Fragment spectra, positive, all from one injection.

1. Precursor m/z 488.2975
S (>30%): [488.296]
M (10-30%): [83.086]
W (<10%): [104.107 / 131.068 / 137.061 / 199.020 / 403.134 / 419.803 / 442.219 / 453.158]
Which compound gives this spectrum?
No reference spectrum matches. No formula scored well. Small ions: 104.107 C5H14NO+, 83.086 C6H11+. Possible markers: 104.107 (choline).

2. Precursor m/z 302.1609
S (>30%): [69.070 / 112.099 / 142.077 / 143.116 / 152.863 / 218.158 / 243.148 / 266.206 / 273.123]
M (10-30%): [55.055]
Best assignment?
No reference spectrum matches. No formula scored well. Small ions: 69.070 C5H9+, 55.055 C4H7+.

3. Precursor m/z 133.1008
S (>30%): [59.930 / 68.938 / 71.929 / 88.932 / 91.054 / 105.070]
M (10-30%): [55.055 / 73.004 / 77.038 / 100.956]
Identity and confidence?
Composition C10H13+; not identified further. Much of the strong signal is not assigned to this ion.

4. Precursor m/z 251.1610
S (>30%): [43.018 [C2H3O+] / 81.070 [C6H9+] / 98.984]
M (10-30%): [79.055 [C6H7+] / 82.072 / 95.083 / 131.084 / 133.062 [C7H10NaO+] / 191.142 [C13H19O+ (H5NaO2 lost)] / 205.030]
What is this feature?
Best ion formula, uncertain: C13H24NaO3+. Estimated probability 0.80.

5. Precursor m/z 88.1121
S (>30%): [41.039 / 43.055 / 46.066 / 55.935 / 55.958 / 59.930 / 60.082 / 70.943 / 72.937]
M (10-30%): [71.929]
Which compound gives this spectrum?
Likely formula C5H13N ([M+H]+, ion C5H14N+). Much of the strong signal is not assigned to this ion.

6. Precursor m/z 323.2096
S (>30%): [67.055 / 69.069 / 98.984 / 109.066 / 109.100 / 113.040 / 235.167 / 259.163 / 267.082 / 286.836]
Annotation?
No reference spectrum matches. No formula scored well. Small ions: 109.100 C8H13+, 67.055 C5H7+.

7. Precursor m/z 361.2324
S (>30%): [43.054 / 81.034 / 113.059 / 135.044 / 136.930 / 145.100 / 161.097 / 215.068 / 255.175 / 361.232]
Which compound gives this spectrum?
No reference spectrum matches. No formula scored well. Small ions: 81.034 C5H5O+, 43.054 C3H7+.

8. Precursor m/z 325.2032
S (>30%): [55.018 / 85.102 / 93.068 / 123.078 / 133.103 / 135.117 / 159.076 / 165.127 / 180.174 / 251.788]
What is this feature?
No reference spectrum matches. No formula scored well. Small ions: 135.117 C10H15+, 85.102 C6H13+, 55.018 C3H3O+.

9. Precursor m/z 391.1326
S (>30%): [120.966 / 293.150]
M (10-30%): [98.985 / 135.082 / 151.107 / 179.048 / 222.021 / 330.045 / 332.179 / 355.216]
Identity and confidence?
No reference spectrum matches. No formula scored well. Small ions: 151.107 C5H15N2O3+.

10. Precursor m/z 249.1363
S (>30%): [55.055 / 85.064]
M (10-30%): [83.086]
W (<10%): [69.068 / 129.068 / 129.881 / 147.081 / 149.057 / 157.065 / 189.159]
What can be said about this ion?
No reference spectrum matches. No formula scored well. Small ions: 83.086 C6H11+, 55.055 C4H7+.

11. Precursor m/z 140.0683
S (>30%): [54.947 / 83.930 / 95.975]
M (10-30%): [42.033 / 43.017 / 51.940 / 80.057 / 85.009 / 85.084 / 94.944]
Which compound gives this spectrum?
Reads as inorganic or metal-containing ion. Estimated probability 0.80.

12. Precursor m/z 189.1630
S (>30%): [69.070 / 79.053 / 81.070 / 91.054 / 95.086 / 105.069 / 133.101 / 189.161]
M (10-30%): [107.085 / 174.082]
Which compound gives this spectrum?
The ion at 95.086 would be the monomer if this is a proton-bound dimer. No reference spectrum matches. Candidate ion formulas, none certain: C14H21+ 0.74. Under C14H21+: fragments: 133.101 C10H13+, 107.085 C8H11+, 105.069 C8H9+, 91.054 C7H7+, 81.070 C6H9+, 69.070 C5H9+. Losses from the precursor: C4H8 to 133.101.

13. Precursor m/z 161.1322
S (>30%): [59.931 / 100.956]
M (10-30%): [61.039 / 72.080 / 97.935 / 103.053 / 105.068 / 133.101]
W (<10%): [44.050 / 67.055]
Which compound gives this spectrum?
Best ion formula, uncertain: C12H17+. The call may need more than this one scan. Much of the strong signal is not assigned to this ion.

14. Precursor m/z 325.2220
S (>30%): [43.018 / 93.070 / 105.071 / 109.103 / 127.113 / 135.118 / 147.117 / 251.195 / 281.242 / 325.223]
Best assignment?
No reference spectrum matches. No formula scored well. Small ions: 93.070 C7H9+, 43.018 C2H3O+.

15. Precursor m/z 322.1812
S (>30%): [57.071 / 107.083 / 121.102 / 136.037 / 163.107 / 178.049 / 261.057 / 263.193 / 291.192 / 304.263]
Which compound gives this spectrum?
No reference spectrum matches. No formula scored well. Small ions: 163.107 C6H15N2O3+, 121.102 C9H13+.

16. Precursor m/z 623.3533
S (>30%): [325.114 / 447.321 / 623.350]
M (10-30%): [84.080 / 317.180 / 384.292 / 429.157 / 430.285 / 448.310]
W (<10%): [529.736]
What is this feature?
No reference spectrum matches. No formula scored well. Losses from the precursor: C6H8O6 to 447.321. Small ions: 84.080 C5H10N+. Possible markers: 84.080 (lysine or pipecolate immonium).

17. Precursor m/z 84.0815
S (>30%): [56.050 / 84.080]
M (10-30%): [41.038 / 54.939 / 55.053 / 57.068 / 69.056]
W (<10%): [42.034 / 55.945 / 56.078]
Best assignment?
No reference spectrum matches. No formula scored well. Losses from the precursor: C2H4 to 56.050. Small ions: 56.050 C3H6N+, 55.053 C4H7+, 42.034 C2H4N+, 41.038 C3H5+.

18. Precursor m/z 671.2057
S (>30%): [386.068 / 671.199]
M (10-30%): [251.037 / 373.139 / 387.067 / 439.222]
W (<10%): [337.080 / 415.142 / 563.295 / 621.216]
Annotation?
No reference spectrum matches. Candidate ion formulas, none certain: C32H35N2O14+ 0.46.

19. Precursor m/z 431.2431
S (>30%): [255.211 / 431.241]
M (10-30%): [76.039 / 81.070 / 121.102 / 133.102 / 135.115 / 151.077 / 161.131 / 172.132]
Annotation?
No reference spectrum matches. No formula scored well. Losses from the precursor: C6H8O6 to 255.211. Small ions: 133.102 C10H13+, 81.070 C6H9+, 76.039 C2H6NO2+.

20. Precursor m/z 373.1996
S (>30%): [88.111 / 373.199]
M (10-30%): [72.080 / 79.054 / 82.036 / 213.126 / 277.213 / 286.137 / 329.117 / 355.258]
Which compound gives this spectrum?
Best ion formula, uncertain: C22H29O5+. Much of the strong signal is not assigned to this ion.

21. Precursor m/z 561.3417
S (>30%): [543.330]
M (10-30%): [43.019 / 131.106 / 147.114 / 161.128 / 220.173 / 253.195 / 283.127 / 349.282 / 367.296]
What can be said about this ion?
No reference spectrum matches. No formula scored well. Losses from the precursor: H2O to 543.330. Small ions: 43.019 C2H3O+.

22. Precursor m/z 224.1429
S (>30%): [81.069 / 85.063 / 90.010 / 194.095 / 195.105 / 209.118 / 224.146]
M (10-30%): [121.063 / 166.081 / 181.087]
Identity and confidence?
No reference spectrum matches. No formula scored well.

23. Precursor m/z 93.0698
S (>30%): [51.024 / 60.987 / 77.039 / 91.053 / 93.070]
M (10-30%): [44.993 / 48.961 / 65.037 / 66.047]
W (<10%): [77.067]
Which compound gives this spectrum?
Composition C7H9+; not identified further. May be an in-source fragment.

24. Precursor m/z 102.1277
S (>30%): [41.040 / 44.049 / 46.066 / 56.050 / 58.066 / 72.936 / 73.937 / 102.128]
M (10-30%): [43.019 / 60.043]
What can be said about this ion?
Likely formula C6H15N ([M+H]+, ion C6H16N+).

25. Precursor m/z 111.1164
S (>30%): [41.039 [C3H5+ (C5H10 lost)] / 55.055 [C4H7+ (C4H8 lost)] / 67.055 [C5H7+ (C3H8 lost)] / 69.069 [C5H9+ (C3H6 lost)] / 69.983 / 82.053]
M (10-30%): [55.019 / 68.982 / 69.933 / 82.996]
Annotation?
Composition C8H15+; not identified further. Estimated probability 0.91.

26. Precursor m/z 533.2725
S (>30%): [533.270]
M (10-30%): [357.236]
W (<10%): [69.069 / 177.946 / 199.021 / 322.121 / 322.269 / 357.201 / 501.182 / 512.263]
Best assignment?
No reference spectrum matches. No formula scored well. Small ions: 69.069 C5H9+.

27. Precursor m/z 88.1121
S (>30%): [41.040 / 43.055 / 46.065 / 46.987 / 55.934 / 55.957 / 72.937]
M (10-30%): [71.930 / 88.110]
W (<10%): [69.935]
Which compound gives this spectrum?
Best ion formula, uncertain: C5H14N+. The call may need more than this one scan. Much of the strong signal is not assigned to this ion.

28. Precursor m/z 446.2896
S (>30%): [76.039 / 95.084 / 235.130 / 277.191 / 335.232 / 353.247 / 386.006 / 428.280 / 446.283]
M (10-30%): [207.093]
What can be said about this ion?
Composition C26H40NO5+; not identified further.

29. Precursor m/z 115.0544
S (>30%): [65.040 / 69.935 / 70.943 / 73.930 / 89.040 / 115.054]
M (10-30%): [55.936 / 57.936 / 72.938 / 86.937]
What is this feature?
Best ion formula, uncertain: C9H7+. The call may need more than this one scan.

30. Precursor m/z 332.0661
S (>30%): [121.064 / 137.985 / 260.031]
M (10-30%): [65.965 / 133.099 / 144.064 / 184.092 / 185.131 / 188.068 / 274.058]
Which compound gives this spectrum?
Best ion formula, uncertain: C13H15N3NaO4S+.

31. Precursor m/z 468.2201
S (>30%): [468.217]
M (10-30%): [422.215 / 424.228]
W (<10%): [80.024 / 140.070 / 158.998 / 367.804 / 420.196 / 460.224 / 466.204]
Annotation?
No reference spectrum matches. No formula scored well. Losses from the precursor: CH2O2 to 422.215.

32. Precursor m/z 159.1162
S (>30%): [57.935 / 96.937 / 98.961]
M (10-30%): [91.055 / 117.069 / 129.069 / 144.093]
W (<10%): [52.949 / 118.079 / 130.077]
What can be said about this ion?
Best ion formula, uncertain: C12H15+. The call may need more than this one scan. Much of the strong signal is not assigned to this ion.

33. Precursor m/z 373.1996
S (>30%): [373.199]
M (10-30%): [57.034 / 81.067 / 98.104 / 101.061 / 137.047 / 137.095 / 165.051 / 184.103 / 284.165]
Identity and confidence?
Best ion formula, uncertain: C22H29O5+.

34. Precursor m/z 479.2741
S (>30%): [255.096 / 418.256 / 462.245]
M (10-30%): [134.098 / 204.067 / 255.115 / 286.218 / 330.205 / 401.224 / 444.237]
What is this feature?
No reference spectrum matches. No formula scored well. Losses from the precursor: H2O + NH3 to 444.237.

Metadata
Organism: Homo sapiens
MS platform: 6545 Q-TOF LC/MS
Study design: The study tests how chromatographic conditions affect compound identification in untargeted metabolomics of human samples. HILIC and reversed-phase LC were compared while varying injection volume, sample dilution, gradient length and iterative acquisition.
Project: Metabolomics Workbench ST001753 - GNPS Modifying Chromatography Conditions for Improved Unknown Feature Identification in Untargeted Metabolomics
